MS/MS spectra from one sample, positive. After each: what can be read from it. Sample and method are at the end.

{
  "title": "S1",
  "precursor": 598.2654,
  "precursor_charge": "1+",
  "ms2": [[106.0286, 42, "C6H4NO+"], [122.0602, 13, "C7H8NO+"], [142.0311, 7], [143.0848, 7, "C11H11+"], [148.0395, 83, "C8H6NO2+"], [185.1320, 6, "C14H17+"], [193.0494, 14, "C10H9O4+"], [197.0970, 6, "C14H13O+"], [202.0500, 53, "C11H8NO3+"], [203.1427, 8, "C14H19O+"], [211.1490, 9, "C16H19+"], [215.0707, 14, "C13H11O3+"], [223.0768, 7], [237.1283, 9, "C17H17O+"], [239.1443, 12, "C17H19O+"], [255.1076, 7, "C9H19O8+"], [265.1225, 69, "C18H17O2+"], [277.1070, 42, "C15H17O5+"], [283.1331, 30, "C18H19O3+"], [325.1442, 7, "C20H21O4+"], [577.2501, 7], [598.2650, 100, "C32H40NO10+ (precursor)"]]
}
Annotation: [M+H]+ of C32H39NO10; a weak lead is Pyripyropene C, CCC(=O)OC1CC2C(C)(COC(C)=O)C(OC(C)=O)CCC2(C)C2C(O)c3c(cc(-c4cccnc4)oc3=O)OC12C or something close to it. Estimated probability 0.52. Elutes at 11.3 min.
Ranked candidates for C32H39NO10 [M+H]+: Pyripyropene B, CCC(=O)OCC1(C)C(OC(C)=O)CCC2(C)C1CC(OC(C)=O)C1(C)Oc3cc(-c4cccnc4)oc(=O)c3C(O)C21, p=25%; Pyripyropene D, CCC(=O)OC1CCC2(C)C(CC(OC(C)=O)C3(C)Oc4cc(-c5cccnc5)oc(=O)c4C(O)C23)C1(C)COC(C)=O, p=19%; Pyripyropene C, CCC(=O)OC1CC2C(C)(COC(C)=O)C(OC(C)=O)CCC2(C)C2C(O)c3c(cc(-c4cccnc4)oc3=O)OC12C, p=11%; CCC(=O)OCC1(COC(C)=O)C(OC(C)=O)CCC2(C)C3C(O)c4c(cc(-c5cccnc5)oc4=O)OC3(C)CCC21, p=9%; CC(=O)OCC1CCC2(C)C(CC(OC(C)=O)C3(C)Oc4cc(-c5cccnc5)oc(=O)c4C(O)C23)C1(C)COC(C)=O, p=7%; not listed, p=29%

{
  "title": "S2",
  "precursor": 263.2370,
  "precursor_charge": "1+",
  "ms2": [[69.0702, 50, "C5H9+"], [81.0702, 76, "C6H9+"], [83.0856, 18, "C6H11+"], [93.0698, 34, "C7H9+"], [95.0857, 77, "C7H11+"], [105.0700, 23, "C8H9+"], [107.0855, 51, "C8H11+"], [109.1012, 69, "C8H13+"], [119.0854, 23, "C9H11+"], [121.1014, 49, "C9H13+"], [123.1172, 47, "C9H15+"], [133.1013, 27, "C10H13+"], [135.1168, 47, "C10H15+"], [137.1326, 25, "C10H17+"], [147.1167, 20, "C11H15+"], [149.1325, 49, "C11H17+"], [161.1328, 43, "C12H17+"], [163.1484, 91, "C12H19+"], [175.1475, 37, "C13H19+ (loss of C5H12O)"], [189.1645, 49, "C14H21+ (loss of C4H10O)"], [245.2265, 100, "C18H29+ (loss of H2O)"], [263.2365, 19, "C18H31O+ (precursor)"]]
}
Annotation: Tentatively the lipid FA 18:2 (C18H32O2, [M+H-H2O]+). Estimated probability 0.67. Elutes at 11.6 min.

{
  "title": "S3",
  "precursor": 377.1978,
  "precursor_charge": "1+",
  "ms2": [[123.0440, 14, "C7H7O2+"], [137.0599, 20, "C8H9O2+"], [159.0807, 7, "C11H11O+"], [183.1171, 6, "C14H15+"], [187.0759, 9, "C12H11O2+"], [187.1117, 13, "C13H15O+"], [201.0911, 5, "C13H13O2+"], [201.1277, 26, "C14H17O+"], [211.1121, 11, "C15H15O+"], [214.0989, 7], [229.1227, 100, "C15H17O2+"], [230.1254, 8], [237.0552, 6], [247.1332, 14, "C15H19O3+"], [265.0495, 33], [293.1177, 8, "C19H17O3+ (loss of C2H12O3)"], [297.2401, 7], [317.1758, 60, "C19H25O4+ (loss of C2H4O2)"], [318.1796, 14], [321.1120, 23], [335.1890, 32], [336.1926, 16, "C19H28O5+•"]]
}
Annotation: Tentative composition C21H29O6+. Estimated probability 0.61. Elutes at 11.6 min.

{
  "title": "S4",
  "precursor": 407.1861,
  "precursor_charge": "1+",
  "ms2": [[57.0704, 9, "C4H9+"], [81.0702, 5, "C6H9+"], [119.0858, 3], [131.0859, 2], [145.1015, 5, "C11H13+"], [163.1120, 6, "C11H15O+"], [179.0341, 27, "C9H7O4+"], [185.1326, 4, "C14H17+"], [187.1486, 6, "C14H19+"], [215.1436, 5, "C15H19O+"], [217.0868, 2], [227.0706, 6, "C14H11O3+"], [228.0744, 3], [233.1538, 20, "C15H21O2+"], [245.0810, 10, "C14H13O4+"], [281.1175, 2], [295.0600, 14, "C17H11O5+"], [296.0656, 3], [329.1387, 5, "C19H21O5+ (loss of C6H6)"], [351.1233, 85, "C21H19O5+ (loss of C4H8)"], [352.1265, 12], [407.1858, 100, "C25H27O5+ (precursor)"]]
}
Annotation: Likely formula C25H26O5 ([M+H]+, ion C25H27O5+). Estimated probability 0.90. Elutes at 11.3 min.

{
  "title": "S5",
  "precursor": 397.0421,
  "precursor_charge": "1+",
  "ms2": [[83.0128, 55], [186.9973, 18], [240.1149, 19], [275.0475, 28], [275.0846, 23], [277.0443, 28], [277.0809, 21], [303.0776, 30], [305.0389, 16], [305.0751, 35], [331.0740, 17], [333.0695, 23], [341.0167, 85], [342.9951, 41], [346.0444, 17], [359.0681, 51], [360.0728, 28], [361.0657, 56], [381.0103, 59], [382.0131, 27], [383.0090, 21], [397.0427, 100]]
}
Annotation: Losses from the precursor: HCl to 361.0657. Fragments with one fitting formula: 83.0128 C4H3O2+. Elutes at 11.4 min.

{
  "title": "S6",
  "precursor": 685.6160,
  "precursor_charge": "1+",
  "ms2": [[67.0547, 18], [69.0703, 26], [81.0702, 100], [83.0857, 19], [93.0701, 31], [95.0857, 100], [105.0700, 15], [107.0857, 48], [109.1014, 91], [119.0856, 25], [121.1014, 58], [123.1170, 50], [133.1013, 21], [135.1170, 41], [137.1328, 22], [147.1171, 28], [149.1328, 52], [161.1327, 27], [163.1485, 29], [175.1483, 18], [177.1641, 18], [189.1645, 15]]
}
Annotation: Fragments with one fitting formula: 163.1485 C12H19+, 161.1327 C12H17+, 149.1328 C11H17+, 147.1171 C11H15+, 137.1328 C10H17+, 135.1170 C10H15+, 133.1013 C10H13+, 123.1170 C9H15+, 121.1014 C9H13+, 119.0856 C9H11+, 109.1014 C8H13+, 107.0857 C8H11+, 105.0700 C8H9+, 95.0857 C7H11+, 93.0701 C7H9+, 83.0857 C6H11+, 81.0702 C6H9+, 69.0703 C5H9+, 67.0547 C5H7+. Tentative formulas, best first: C45H81O4+, score 0.35. Elutes at 11.6 min.

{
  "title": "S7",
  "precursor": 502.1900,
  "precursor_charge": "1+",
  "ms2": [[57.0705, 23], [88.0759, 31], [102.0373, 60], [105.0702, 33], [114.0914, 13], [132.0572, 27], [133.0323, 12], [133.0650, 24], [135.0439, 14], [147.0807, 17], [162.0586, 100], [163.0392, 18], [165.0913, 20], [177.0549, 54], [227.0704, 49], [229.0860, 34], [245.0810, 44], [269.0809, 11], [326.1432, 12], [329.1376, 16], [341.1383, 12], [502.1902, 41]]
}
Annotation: Tentative formulas, best first: C26H32NO7S+, score 0.71. Top candidate: [M+H]+ of C26H31NO7S. Under C26H32NO7S+: peaks explained: 341.1383 C20H21O5+, 326.1432 C16H24NO4S+, 269.0809 C16H13O4+, 245.0810 C14H13O4+, 229.0860 C14H13O3+, 227.0704 C14H11O3+, 177.0549 C10H9O3+, 165.0913 C10H13O2+, 163.0392 C9H7O3+, 162.0586 C6H12NO2S+, 147.0807 C10H11O+, 135.0439 C8H7O2+, 133.0650 C9H9O+, 133.0323 C5H9O2S+, 114.0914 C6H12NO+, 105.0702 C8H9+, 102.0373 C4H8NS+, 88.0759 C4H10NO+, 57.0705 C4H9+. Elutes at 11.4 min.

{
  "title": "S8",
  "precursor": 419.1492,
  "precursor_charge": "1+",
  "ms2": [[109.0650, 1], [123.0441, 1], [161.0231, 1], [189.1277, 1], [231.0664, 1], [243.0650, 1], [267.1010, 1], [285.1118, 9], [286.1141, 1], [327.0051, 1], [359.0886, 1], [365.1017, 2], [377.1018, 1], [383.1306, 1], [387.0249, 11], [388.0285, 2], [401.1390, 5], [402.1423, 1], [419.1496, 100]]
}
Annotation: Losses from the precursor: H2O to 401.1390. Fragments with one fitting formula: 123.0441 C7H7O2+. Elutes at 11.2 min.

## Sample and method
Mass spectrometer: Q-Exactive plus
Sample metadata: material: NIH standard mixture; method: MS1 resolution 17K, TOP4; run type: standard; dose: concentration level 1
Study: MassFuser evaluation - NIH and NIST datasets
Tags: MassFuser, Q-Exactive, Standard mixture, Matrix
